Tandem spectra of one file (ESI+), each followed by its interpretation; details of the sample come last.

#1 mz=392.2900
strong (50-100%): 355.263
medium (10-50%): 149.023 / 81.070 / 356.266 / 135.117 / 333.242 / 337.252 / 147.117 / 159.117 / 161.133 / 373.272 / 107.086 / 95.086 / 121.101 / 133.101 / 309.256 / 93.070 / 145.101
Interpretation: Best ion formula, uncertain: C24H39O4+. The selected precursor is its M+1 isotope peak. (p = 0.80). It comes off at 3.7 min.

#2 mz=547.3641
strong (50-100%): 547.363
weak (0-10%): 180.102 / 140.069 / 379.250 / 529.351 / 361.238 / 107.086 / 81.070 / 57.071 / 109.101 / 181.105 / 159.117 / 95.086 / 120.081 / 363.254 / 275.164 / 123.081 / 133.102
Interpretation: Fragments with one fitting formula: 159.117 C12H15+, 133.102 C10H13+, 123.081 C8H11O+, 120.081 C8H10N+, 109.101 C8H13+, 107.086 C8H11+, 95.086 C7H11+, 81.070 C6H9+, 57.071 C4H9+. Possible markers: 120.081 (phenylalanine immonium). Ranked ion formulas (unconfirmed): C33H47N4O3+, score 0.31. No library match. It comes off at 3.7 min.

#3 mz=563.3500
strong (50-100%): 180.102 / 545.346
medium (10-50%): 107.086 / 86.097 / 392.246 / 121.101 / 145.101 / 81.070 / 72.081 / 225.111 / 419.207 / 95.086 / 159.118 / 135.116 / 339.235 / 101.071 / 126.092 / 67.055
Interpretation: Fragments with one fitting formula: 145.101 C11H13+, 135.116 C10H15+, 126.092 C7H12NO+, 121.101 C9H13+, 107.086 C8H11+, 101.071 C4H9N2O+, 95.086 C7H11+, 86.097 C5H12N+, 81.070 C6H9+, 72.081 C4H10N+, 67.055 C5H7+. Possible markers: 86.097 (leucine or isoleucine immonium). Formula: undetermined. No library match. It comes off at 3.7 min.

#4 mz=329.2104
strong (50-100%): 294.242 / 95.086 [C7H11+] / 311.200 [C21H27O2+ (H2O lost)] / 329.211 [precursor] / 312.253
medium (10-50%): 85.065 [C5H9O+] / 283.206 [C20H27O+ (CH2O2 lost)] / 276.232 / 81.070 [C6H9+] / 145.101 [C11H13+] / 107.086 [C8H11+] / 133.101 [C10H13+] / 109.101 [C8H13+] / 255.113 / 93.070 [C7H9+] / 147.117 [C11H15+] / 121.101 [C9H13+] / 159.117 [C12H15+]
Interpretation: Best ion formula, uncertain: C21H29O3+. (p = 0.53). It comes off at 3.7 min.

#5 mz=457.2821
strong (50-100%): 180.102 [C10H14NO2+] / 165.102 [C9H13N2O+]
medium (10-50%): 123.092 [C7H11N2+]
weak (0-10%): 181.105 / 166.106 / 81.070 [C6H9+] / 109.101 [C8H13+] / 95.086 [C7H11+] / 305.184 [C17H25N2O3+] / 121.101 [C9H13+] / 107.086 [C8H11+] / 135.117 [C10H15+] / 119.085 [C9H11+] / 93.070 [C7H9+] / 123.117 / 126.091 / 159.116 / 145.101
Interpretation: Best ion formula, uncertain: C25H37N4O4+. (p = 0.51). It comes off at 3.8 min.

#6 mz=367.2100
strong (50-100%): 367.210 [precursor]
medium (10-50%): 351.254 / 315.232 / 269.190 [C19H25O+ (CH6O5 lost)] / 333.242 / 147.117 [C11H15+] / 81.070 [C6H9+] / 95.086 [C7H11+] / 180.102 / 145.101 [C11H13+] / 107.086 [C8H11+] / 105.070 [C8H9+] / 285.185 [C19H25O2+ (CH6O4 lost)] / 109.101 [C8H13+] / 119.086 [C9H11+] / 239.180 [C18H23+] / 131.086 [C10H11+] / 349.242
Interpretation: Likely formula C20H30O6 ([M+H]+, ion C20H31O6+). This scan alone may not settle the call. (p = 0.73). It comes off at 3.8 min.

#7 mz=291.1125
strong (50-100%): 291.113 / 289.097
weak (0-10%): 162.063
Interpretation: Ranked ion formulas (unconfirmed): C18H15N2O2+, score 0.87. The first would be C18H14N2O2 as [M+H]+. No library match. It comes off at 3.8 min.

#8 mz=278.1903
strong (50-100%): 278.190 [precursor]
medium (10-50%): 149.024 / 233.133 [C18H17+ (C2H7N lost)] / 91.054 [C7H7+] / 105.070 [C8H9+] / 117.070 [C9H9+] / 95.086 [C7H11+] / 81.070 [C6H9+] / 191.086 [C15H11+ (C5H13N lost)] / 57.070 [C4H9+] / 93.070 [C7H9+] / 84.081 [C5H10N+] / 121.101 [C9H13+] / 107.086 [C8H11+] / 261.148 / 109.102 [C8H13+]
weak (0-10%): 67.055 [C5H7+] / 149.096
Interpretation: Ion formula C20H24N+; adduct and structure open. Likely class: Dibenzocycloheptenes. This scan alone may not settle the call. (p = 0.98). It comes off at 3.8 min.

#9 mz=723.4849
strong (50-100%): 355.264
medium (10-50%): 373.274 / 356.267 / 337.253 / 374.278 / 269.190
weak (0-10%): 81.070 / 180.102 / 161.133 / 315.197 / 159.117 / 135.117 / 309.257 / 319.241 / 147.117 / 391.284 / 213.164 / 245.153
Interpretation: Fragments with one fitting formula: 161.133 C12H17+, 159.117 C12H15+, 135.117 C10H15+, 81.070 C6H9+. Formula: undetermined. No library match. It comes off at 3.8 min.

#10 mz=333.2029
strong (50-100%): 269.190 / 287.200 [C17H28NaO2+ (CH2O2 lost)] / 315.196
medium (10-50%): 251.180 / 241.195 [C18H25+ (H5NaO4 lost)] / 333.206 [precursor] / 270.193 / 107.086 [C8H11+] / 149.133 [C11H17+] / 95.086 [C7H11+] / 109.101 [C8H13+] / 297.185 / 133.101 [C10H13+] / 147.117 [C11H15+] / 91.054 [C7H7+] / 121.101 [C9H13+] / 316.199 / 81.070 [C6H9+]
Interpretation: Best ion formula, uncertain: C18H30NaO4+. The call may need more than this one scan. (p = 0.75). It comes off at 3.8 min.

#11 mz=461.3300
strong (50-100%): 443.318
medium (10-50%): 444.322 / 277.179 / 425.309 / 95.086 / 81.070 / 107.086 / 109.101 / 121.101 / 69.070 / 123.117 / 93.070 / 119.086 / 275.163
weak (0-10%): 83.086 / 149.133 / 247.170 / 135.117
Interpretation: Losses from the precursor: 2 H2O to 425.309. Fragments with one fitting formula: 149.133 C11H17+, 135.117 C10H15+, 123.117 C9H15+, 121.101 C9H13+, 119.086 C9H11+, 109.101 C8H13+, 107.086 C8H11+, 95.086 C7H11+, 93.070 C7H9+, 83.086 C6H11+, 81.070 C6H9+, 69.070 C5H9+. Formula: undetermined. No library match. It comes off at 3.8 min.

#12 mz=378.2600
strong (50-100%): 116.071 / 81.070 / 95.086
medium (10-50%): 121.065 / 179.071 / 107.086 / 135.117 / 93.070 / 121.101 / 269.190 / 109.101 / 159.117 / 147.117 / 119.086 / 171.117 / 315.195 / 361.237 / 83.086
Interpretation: Ranked ion formulas (unconfirmed): C17H36N3O6+, score 0.61. Under C17H36N3O6+: fragment formulas: 179.071 C10H11O3+, 171.117 C13H15+, 159.117 C12H15+, 147.117 C11H15+, 135.117 C10H15+, 121.101 C9H13+, 121.065 C8H9O+, 119.086 C9H11+, 116.071 C5H10NO2+, 109.101 C8H13+, 107.086 C8H11+, 95.086 C7H11+, 93.070 C7H9+, 83.086 C6H11+, 81.070 C6H9+. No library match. It comes off at 3.8 min.

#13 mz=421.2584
strong (50-100%): 299.139
medium (10-50%): 421.262 [precursor] / 145.101 [C11H13+] / 81.070 [C6H9+] / 133.101 [C10H13+] / 367.226 [C24H31O3+ (3 H2O lost)] / 403.248 [C24H35O5+ (H2O lost)] / 147.117 [C11H15+] / 159.117 [C12H15+] / 339.232 [C23H31O2+ (CH6O4 lost)] / 135.117 [C10H15+] / 107.086 [C8H11+] / 95.086 [C7H11+] / 121.101 [C9H13+] / 385.235 / 119.086 [C9H11+] / 349.216 [C24H29O2+ (H8O4 lost)] / 109.101 [C8H13+]
Interpretation: Best ion formula, uncertain: C24H37O6+. (p = 0.84). It comes off at 3.8 min.

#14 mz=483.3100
strong (50-100%): 483.310 [precursor]
medium (10-50%): 413.306 [C27H41O3+ (CH3NaO2 lost)] / 431.316 / 108.048
weak (0-10%): 411.287 / 95.086 [C7H11+] / 395.296 [C27H39O2+ (CH5NaO3 lost)] / 109.101 [C8H13+] / 429.300 / 107.086 [C8H11+] / 121.101 [C9H13+] / 81.070 [C6H9+] / 145.101 [C11H13+] / 147.117 [C11H15+] / 400.320 / 161.133 [C12H17+] / 119.086 [C9H11+] / 159.117 [C12H15+]
Interpretation: Best ion formula, uncertain: C28H44NaO5+. (p = 0.59). It comes off at 3.8 min.

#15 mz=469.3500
strong (50-100%): 323.237 / 341.248 / 199.148 [C15H19+] / 359.258
medium (10-50%): 109.101 [C8H13+] / 95.086 [C7H11+] / 397.311 [C27H41O2+ (H8O4 lost)] / 107.086 [C8H11+] / 81.070 [C6H9+] / 305.226 / 145.101 [C11H13+] / 157.101 [C12H13+] / 93.070 [C7H9+] / 324.240 / 159.117 [C12H15+] / 379.301 [C27H39O+ (H10O5 lost)] / 119.086 [C9H11+] / 173.133 [C13H17+]
Interpretation: Likely formula C27H48O6 ([M+H]+, ion C27H49O6+). This scan alone may not settle the call. (p = 0.75). It comes off at 3.8 min.

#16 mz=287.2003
strong (50-100%): 287.200 [precursor] / 224.125 / 241.195 [C18H25+ (CH2O2 lost)] / 81.070 [C6H9+]
medium (10-50%): 95.086 [C7H11+] / 109.101 [C8H13+] / 133.101 [C10H13+] / 107.086 [C8H11+] / 215.119 / 149.132 [C11H17+] / 159.117 [C12H15+] / 105.070 [C8H9+] / 121.101 [C9H13+] / 93.070 [C7H9+] / 145.101 [C11H13+] / 269.154 / 173.133 [C13H17+] / 147.117 [C11H15+]
Interpretation: Ion formula C19H27O2+; adduct and structure open. (p = 1.00). It comes off at 3.8 min.

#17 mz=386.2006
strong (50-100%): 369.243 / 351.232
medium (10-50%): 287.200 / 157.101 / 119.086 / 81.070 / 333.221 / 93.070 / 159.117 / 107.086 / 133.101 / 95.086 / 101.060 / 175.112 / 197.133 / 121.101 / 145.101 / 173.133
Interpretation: Fragments with one fitting formula: 173.133 C13H17+, 159.117 C12H15+, 157.101 C12H13+, 145.101 C11H13+, 133.101 C10H13+, 121.101 C9H13+, 119.086 C9H11+, 107.086 C8H11+, 95.086 C7H11+, 93.070 C7H9+, 81.070 C6H9+. Formula: undetermined. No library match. It comes off at 3.8 min.

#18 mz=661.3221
strong (50-100%): 357.142 / 202.084 [C10H13NNaO2+]
medium (10-50%): 315.167 / 180.102 [C10H14NO2+] / 148.073 [C7H11NNaO+] / 358.145 / 327.167
weak (0-10%): 369.143 / 316.170 / 203.087 / 661.318 [precursor] / 190.084 [C9H13NNaO2+] / 190.047 [C8H9NNaO3+] / 86.097 / 367.162
Interpretation: Likely formula C34H46N4O8 ([M+Na]+, ion C34H46N4NaO8+). Likely class: Tetrapyrroles and derivatives. (p = 0.79). It comes off at 3.8 min.

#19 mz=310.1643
strong (50-100%): 275.128 [C16H19O4+ (H2O + NH3 lost)]
medium (10-50%): 276.131 / 179.070 [C10H11O3+]
weak (0-10%): 293.139 [C16H21O5+ (NH3 lost)] / 95.086 / 253.195 / 81.070 / 107.085 / 125.071 / 109.101 / 121.102 / 217.159 / 159.117 / 147.117 / 67.055
Interpretation: Best ion formula, uncertain: C16H24NO5+. (p = 0.60). It comes off at 3.8 min.

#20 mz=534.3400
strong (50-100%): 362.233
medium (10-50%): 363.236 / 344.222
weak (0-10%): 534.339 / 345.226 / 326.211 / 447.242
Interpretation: Ranked ion formulas (unconfirmed): C30H48NO7+, score 0.22. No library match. It comes off at 3.9 min.

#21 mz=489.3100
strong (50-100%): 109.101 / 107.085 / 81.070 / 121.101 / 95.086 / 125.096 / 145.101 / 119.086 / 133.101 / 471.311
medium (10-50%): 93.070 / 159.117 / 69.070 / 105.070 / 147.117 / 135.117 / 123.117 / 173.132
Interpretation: Fragments with one fitting formula: 173.132 C13H17+, 159.117 C12H15+, 147.117 C11H15+, 145.101 C11H13+, 135.117 C10H15+, 133.101 C10H13+, 123.117 C9H15+, 121.101 C9H13+, 119.086 C9H11+, 109.101 C8H13+, 107.085 C8H11+, 105.070 C8H9+, 95.086 C7H11+, 93.070 C7H9+, 81.070 C6H9+, 69.070 C5H9+. Formula: undetermined. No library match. It comes off at 3.9 min.

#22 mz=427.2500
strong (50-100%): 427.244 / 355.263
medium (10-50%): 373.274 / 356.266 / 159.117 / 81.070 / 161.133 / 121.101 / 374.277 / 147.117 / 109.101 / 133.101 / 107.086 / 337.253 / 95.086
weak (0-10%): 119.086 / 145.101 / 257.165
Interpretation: Fragments with one fitting formula: 161.133 C12H17+, 159.117 C12H15+, 147.117 C11H15+, 145.101 C11H13+, 133.101 C10H13+, 121.101 C9H13+, 119.086 C9H11+, 109.101 C8H13+, 107.086 C8H11+, 95.086 C7H11+, 81.070 C6H9+. Formula: undetermined. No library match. It comes off at 3.9 min.

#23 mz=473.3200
strong (50-100%): 431.277 [C24H40NaO5+ (C3H6 lost)] / 473.326 [precursor]
medium (10-50%): 109.101 [C8H13+] / 432.280 / 121.101 [C9H13+] / 180.102 / 107.086 [C8H11+] / 95.086 [C7H11+] / 81.070 [C6H9+] / 159.117 [C12H15+] / 133.101 [C10H13+] / 123.117 [C9H15+] / 145.101 [C11H13+] / 119.086 [C9H11+] / 147.117 [C11H15+] / 135.117 [C10H15+] / 93.070 [C7H9+] / 455.317
Interpretation: Likely formula C27H46O5 ([M+Na]+, ion C27H46NaO5+). (p = 0.74). It comes off at 3.9 min.
Ranked candidates for C27H46O5 [M+Na]+: CC(C)OC(=O)CCC(C)C1CCC2C3C(O)C(O)C4CC(O)CCC4(C)C3CCC12C, p=14%; CCCOC(=O)CCC(C)C1CCC2C3C(O)CC4CC(O)CCC4(C)C3CC(O)C12C, p=3%; none of these, p=83%

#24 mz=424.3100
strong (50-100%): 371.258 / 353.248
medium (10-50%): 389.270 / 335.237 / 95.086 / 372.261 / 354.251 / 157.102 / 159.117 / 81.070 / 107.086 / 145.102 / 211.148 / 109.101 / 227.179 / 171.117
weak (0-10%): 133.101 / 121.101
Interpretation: Fragments with one fitting formula: 171.117 C13H15+, 159.117 C12H15+, 157.102 C12H13+, 145.102 C11H13+, 133.101 C10H13+, 121.101 C9H13+, 109.101 C8H13+, 107.086 C8H11+, 95.086 C7H11+, 81.070 C6H9+. Formula: undetermined. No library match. It comes off at 3.9 min.

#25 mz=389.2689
strong (50-100%): 371.258 [C24H35O3+ (H2O lost)] / 353.248 [C24H33O2+ (2 H2O lost)] / 389.269 [precursor]
medium (10-50%): 372.262 / 335.237 [C24H31O+ (3 H2O lost)] / 159.117 [C12H15+] / 354.251 / 177.127 [C12H17O+] / 99.044 [C5H7O2+] / 145.101 [C11H13+] / 93.070 [C7H9+] / 107.086 [C8H11+] / 137.096 [C9H13O+] / 95.086 [C7H11+]
weak (0-10%): 119.086 [C9H11+] / 227.143 [C16H19O+] / 317.227 [C24H29+ (H8O4 lost)] / 247.169 [C16H23O2+]
Interpretation: Ion formula C24H37O4+; adduct and structure open. Likely class: Steroids and steroid derivatives. This scan alone may not settle the call. (p = 0.97). It comes off at 3.9 min.

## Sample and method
Organism or sample type: Rattus norvegicus
MS platform: Q Exactive
Preparation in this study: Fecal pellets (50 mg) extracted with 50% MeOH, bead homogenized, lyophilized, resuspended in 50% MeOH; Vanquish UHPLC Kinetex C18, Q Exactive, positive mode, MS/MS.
This injection: material: feces
Project: ONR RatStudy
Accession: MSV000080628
